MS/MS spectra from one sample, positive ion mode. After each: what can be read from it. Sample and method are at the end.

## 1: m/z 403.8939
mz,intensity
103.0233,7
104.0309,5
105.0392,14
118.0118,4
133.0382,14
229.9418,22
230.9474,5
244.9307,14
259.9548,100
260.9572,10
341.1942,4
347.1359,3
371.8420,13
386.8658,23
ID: Likely inorganic or metal-containing ion. (p = 0.80). Retention time: 0.9 min.

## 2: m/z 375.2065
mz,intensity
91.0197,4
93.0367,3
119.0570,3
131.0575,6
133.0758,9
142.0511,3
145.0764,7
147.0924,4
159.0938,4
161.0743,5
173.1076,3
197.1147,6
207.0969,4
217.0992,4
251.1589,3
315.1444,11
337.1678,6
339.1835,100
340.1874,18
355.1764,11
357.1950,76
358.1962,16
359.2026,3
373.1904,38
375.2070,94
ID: Precursor loses H2O to 357.1950. Small ions: 145.0764 C9H9N2+, 133.0758 C8H9N2+. Retention time: 1.1 min.

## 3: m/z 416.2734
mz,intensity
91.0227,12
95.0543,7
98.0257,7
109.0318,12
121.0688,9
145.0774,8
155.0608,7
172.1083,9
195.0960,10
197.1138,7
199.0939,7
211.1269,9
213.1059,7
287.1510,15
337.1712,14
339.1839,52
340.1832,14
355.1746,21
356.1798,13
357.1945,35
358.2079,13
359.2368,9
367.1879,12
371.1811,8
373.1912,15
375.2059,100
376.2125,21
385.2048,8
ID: Small ions: 172.1083 C7H14N3O2+, 155.0608 C10H7N2+. Retention time: 1.1 min.

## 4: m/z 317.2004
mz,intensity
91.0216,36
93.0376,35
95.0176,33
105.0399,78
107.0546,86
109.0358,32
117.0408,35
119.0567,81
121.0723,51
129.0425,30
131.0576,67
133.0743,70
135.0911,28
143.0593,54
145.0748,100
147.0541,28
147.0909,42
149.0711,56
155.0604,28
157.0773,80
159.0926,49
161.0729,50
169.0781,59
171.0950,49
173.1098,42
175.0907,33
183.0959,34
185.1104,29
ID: Small ions: 135.0911 C8H11N2+. Retention time: 1.1 min.

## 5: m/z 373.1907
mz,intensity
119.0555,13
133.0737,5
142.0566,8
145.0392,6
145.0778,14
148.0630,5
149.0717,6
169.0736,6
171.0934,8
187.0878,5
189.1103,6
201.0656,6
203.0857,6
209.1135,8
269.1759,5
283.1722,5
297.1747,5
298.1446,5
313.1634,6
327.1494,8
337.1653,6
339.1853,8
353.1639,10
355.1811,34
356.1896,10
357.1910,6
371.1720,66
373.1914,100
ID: Precursor loses C2H6O to 327.1494. Retention time: 1.3 min.

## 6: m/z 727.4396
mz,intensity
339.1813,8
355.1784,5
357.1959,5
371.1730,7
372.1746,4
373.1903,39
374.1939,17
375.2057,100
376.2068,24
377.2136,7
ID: Ranked ion formulas (unconfirmed): C37H63N2O12+ (score 0.09, explains 94%). Retention time: 0.9 min.

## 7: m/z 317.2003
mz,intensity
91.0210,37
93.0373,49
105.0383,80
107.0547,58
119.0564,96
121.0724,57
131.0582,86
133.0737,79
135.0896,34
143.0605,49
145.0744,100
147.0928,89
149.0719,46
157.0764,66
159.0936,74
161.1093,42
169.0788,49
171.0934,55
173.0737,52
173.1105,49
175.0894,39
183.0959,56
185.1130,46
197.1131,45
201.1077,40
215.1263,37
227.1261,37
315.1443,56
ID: Small ions: 157.0764 C10H9N2+, 143.0605 C9H7N2+. Retention time: 1.1 min.

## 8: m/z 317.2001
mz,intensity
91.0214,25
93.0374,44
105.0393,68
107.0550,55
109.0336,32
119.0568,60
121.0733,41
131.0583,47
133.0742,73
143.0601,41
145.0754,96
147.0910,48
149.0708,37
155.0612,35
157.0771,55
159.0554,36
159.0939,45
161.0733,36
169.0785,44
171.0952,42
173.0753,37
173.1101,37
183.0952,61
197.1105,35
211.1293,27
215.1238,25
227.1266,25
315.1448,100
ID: Small ions: 145.0754 C9H9N2+, 143.0601 C9H7N2+. Retention time: 1.0 min.

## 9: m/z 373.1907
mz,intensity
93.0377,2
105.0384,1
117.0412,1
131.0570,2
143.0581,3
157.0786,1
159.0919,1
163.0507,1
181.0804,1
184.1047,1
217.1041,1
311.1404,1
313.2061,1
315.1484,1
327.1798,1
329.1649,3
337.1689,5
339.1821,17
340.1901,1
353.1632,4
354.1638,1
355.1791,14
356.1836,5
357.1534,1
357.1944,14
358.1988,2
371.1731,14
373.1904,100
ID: Precursor loses H2O to 355.1791, 2 H2O to 337.1689. Retention time: 1.2 min.

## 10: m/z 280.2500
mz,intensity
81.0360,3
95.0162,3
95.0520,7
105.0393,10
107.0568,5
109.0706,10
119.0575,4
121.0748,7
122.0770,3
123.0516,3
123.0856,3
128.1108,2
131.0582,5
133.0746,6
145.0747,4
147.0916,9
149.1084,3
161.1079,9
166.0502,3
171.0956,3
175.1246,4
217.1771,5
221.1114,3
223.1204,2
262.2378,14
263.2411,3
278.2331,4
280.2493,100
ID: Precursor loses H2O to 262.2378. Retention time: 1.0 min.

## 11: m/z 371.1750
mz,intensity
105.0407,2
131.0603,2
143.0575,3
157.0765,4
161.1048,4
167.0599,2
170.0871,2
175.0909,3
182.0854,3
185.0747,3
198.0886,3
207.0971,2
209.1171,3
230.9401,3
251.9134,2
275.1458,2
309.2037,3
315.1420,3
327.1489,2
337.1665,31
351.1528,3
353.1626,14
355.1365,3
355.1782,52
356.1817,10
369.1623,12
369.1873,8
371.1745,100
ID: Precursor loses H2O to 353.1626. Small ions: 157.0765 C10H9N2+. Retention time: 1.2 min.

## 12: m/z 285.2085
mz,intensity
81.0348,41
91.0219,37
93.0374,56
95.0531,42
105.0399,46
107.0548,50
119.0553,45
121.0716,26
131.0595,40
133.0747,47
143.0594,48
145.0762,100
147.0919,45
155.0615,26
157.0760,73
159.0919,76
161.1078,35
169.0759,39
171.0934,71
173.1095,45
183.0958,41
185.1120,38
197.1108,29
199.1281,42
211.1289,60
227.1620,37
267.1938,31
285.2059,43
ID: Small ions: 161.1078 C10H13N2+, 157.0760 C10H9N2+, 145.0762 C9H9N2+. Retention time: 0.9 min.

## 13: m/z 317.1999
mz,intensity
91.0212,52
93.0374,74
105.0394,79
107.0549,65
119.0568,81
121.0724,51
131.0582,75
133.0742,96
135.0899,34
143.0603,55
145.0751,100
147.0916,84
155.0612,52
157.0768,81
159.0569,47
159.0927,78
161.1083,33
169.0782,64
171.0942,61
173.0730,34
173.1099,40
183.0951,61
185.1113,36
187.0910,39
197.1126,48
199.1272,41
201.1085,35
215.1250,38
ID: Small ions: 143.0603 C9H7N2+. Retention time: 0.9 min.

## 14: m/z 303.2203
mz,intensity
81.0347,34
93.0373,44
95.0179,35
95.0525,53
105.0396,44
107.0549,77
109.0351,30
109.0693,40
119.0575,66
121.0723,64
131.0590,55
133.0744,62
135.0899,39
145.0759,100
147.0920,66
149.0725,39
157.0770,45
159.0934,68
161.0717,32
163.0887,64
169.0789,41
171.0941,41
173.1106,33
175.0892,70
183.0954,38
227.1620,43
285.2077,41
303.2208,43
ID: Not annotated. Retention time: 1.3 min.

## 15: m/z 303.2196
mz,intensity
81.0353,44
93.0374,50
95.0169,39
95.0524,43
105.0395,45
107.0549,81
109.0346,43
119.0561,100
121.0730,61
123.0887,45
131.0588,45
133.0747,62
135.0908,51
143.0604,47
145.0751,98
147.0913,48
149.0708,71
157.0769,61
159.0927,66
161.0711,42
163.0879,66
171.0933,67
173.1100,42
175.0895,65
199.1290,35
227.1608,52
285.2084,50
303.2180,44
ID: Precursor loses H2O to 285.2084. Small ions: 143.0604 C9H7N2+. Retention time: 1.3 min.

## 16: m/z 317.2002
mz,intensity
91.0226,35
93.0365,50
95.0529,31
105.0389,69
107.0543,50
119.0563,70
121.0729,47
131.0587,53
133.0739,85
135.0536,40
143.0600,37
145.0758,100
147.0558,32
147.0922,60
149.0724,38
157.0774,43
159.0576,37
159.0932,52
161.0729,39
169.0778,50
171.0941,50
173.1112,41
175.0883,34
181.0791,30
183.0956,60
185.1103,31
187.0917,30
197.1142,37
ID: Small ions: 145.0758 C9H9N2+, 143.0600 C9H7N2+. Retention time: 1.1 min.

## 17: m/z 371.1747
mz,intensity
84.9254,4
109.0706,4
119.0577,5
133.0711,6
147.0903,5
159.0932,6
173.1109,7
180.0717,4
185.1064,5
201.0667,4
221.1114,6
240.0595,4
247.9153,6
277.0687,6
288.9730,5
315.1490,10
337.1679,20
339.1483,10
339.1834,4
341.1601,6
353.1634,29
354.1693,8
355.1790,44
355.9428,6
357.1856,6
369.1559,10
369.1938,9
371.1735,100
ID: Precursor loses H2O to 353.1634, CH4O to 339.1483. Ranked ion formulas (unconfirmed): C15H33O6P2+ (score 0.42, explains 42%). Retention time: 1.0 min.

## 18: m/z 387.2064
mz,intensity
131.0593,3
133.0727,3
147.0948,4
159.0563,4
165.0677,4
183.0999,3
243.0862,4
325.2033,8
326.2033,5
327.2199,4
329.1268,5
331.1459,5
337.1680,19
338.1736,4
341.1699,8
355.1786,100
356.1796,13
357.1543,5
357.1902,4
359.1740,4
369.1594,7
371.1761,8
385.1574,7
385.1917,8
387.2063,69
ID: Precursor loses CH4O to 355.1786. Ranked ion formulas (unconfirmed): C17H31N4O4S+ (score 0.20, explains 55%). Retention time: 1.1 min.

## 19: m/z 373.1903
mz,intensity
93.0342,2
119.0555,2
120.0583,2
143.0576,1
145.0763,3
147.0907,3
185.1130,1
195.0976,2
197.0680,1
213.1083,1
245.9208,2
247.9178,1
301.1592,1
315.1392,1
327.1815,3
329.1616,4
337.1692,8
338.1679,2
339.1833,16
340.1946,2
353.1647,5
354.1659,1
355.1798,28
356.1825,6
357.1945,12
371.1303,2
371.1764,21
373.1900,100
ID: Precursor loses H2O to 355.1798, 2 H2O to 337.1692. Small ions: 145.0763 C9H9N2+. Retention time: 1.2 min.

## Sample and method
Source: Sarcophyton glaucum
MS platform: maXis
Study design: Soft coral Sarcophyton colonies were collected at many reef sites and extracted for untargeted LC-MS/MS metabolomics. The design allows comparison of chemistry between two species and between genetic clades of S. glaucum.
Genotype: clade F
Method: C18 reverse phase, ESI positive, maXis
Latitude and longitude as deposited: 7.27 N, 134.53 E
Material: soft coral tissue, dried
Extract: dichloromethane-methanol (1:1)
Title: Sarcophyton coral samples from Palau
